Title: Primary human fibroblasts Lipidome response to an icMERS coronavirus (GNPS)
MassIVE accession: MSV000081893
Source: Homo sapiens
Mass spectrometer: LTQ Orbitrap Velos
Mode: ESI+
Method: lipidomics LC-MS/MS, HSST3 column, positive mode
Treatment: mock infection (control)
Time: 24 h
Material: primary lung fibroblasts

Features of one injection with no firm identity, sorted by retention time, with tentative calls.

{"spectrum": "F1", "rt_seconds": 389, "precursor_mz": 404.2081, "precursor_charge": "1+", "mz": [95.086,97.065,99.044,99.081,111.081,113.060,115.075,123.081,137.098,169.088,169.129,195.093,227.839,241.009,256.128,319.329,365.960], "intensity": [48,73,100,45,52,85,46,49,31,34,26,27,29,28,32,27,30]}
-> Composition C22H30NO6+; not identified further. This scan alone may not settle the call. Confidence 0.92.
Peak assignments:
- m/z 169.088 C9H13O3+
- m/z 137.098 C9H13O+
- m/z 123.081 C8H11O+
- m/z 115.075 C6H11O2+
- m/z 113.060 C6H9O2+
- m/z 111.081 C7H11O+
- m/z 99.081 C6H11O+
- m/z 99.044 C5H7O2+
- m/z 97.065 C6H9O+
- m/z 95.086 C7H11+

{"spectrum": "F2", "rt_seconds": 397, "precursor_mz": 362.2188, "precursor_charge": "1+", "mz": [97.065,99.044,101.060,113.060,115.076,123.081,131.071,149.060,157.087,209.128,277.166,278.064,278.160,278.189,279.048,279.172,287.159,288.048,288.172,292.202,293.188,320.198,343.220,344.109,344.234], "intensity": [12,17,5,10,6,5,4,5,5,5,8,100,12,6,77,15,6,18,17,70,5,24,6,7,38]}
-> Tentative composition C17H32NO7+. This scan alone may not settle the call.

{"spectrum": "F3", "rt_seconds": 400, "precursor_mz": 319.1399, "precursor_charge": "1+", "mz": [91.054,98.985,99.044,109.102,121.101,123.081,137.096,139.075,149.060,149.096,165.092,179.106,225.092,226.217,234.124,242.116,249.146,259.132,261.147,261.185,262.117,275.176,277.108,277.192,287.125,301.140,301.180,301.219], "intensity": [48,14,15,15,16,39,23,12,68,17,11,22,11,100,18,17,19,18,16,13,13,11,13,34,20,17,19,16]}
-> Tentative composition C14H23O8+. This scan alone may not settle the call.

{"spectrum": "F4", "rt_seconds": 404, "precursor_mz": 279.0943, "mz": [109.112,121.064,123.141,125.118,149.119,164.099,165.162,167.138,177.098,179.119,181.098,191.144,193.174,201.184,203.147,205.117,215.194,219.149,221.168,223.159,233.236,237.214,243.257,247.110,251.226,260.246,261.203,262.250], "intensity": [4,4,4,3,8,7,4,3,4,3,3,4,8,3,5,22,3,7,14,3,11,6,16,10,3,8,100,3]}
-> Tentative composition C18H16OP+. This scan alone may not settle the call.

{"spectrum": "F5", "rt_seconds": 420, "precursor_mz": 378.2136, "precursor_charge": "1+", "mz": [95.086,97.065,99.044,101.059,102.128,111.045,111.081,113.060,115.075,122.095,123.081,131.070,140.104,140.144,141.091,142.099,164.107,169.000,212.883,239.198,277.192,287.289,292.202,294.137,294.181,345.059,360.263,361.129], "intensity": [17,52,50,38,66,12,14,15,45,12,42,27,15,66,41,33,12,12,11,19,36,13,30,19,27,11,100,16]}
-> Tentative composition C17H32NO8+. This spectrum alone may not be enough to confirm it. Confidence 0.64.
Peak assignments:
- m/z 164.107 C10H14NO+
- m/z 141.091 C8H13O2+
- m/z 131.070 C6H11O3+
- m/z 123.081 C8H11O+
- m/z 115.075 C6H11O2+
- m/z 113.060 C6H9O2+
- m/z 111.081 C7H11O+
- m/z 111.045 C6H7O2+
- m/z 101.059 C5H9O2+
- m/z 99.044 C5H7O2+
- m/z 97.065 C6H9O+
- m/z 95.086 C7H11+

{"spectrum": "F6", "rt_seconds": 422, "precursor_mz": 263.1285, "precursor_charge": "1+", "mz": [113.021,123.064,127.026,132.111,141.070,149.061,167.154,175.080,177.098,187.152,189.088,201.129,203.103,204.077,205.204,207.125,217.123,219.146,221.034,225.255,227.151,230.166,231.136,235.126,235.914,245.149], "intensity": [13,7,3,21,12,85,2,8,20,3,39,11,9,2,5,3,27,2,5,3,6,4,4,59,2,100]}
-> Tentative composition C15H19O4+. Much of the strong signal is not assigned to this ion.

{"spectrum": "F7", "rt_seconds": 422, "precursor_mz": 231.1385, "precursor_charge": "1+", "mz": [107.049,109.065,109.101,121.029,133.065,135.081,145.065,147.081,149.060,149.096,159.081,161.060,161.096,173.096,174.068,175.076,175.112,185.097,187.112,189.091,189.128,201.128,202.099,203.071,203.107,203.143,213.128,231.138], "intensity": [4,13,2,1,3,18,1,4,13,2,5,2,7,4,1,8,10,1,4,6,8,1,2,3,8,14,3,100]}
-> C15H19O2+; most likely C15H18O2 as [M+H]+. No structure assigned. Confidence 0.74.
Peak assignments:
- m/z 231.138 C15H19O2+ precursor
- m/z 213.128 C15H17O+ (loss of H2O)
- m/z 203.143 C14H19O+ (loss of CO)
- m/z 203.107 C13H15O2+ (loss of C2H4)
- m/z 201.128 C14H17O+ (loss of CH2O)
- m/z 189.128 C13H17O+ (loss of C2H2O)
- m/z 189.091 C12H13O2+ (loss of C3H6)
- m/z 187.112 C13H15O+ (loss of C2H4O)
- m/z 185.097 C13H13O+ (loss of C2H6O)
- m/z 175.112 C12H15O+ (loss of C3H4O)
- m/z 175.076 C11H11O2+ (loss of C4H8)
- m/z 173.096 C12H13O+ (loss of C3H6O)
- m/z 161.096 C11H13O+ (loss of C4H6O)
- m/z 161.060 C10H9O2+ (loss of C5H10)
- m/z 159.081 C11H11O+ (loss of C4H8O)
- m/z 149.096 C10H13O+ (loss of C5H6O)
- m/z 149.060 C9H9O2+ (loss of C6H10)
- m/z 147.081 C10H11O+ (loss of C5H8O)
- m/z 145.065 C10H9O+ (loss of C5H10O)
- m/z 135.081 C9H11O+ (loss of C6H8O)
- m/z 133.065 C9H9O+ (loss of C6H10O)
- m/z 121.029 C7H5O2+
- m/z 109.101 C8H13+
- m/z 109.065 C7H9O+
- m/z 107.049 C7H7O+

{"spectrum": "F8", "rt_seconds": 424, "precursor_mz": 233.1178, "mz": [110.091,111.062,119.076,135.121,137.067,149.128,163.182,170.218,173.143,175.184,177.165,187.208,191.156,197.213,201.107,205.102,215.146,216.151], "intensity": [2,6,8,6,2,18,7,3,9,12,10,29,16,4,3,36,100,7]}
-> Composition C14H17O3+; not identified further. This scan alone may not settle the call. Much of the strong signal is not assigned to this ion.
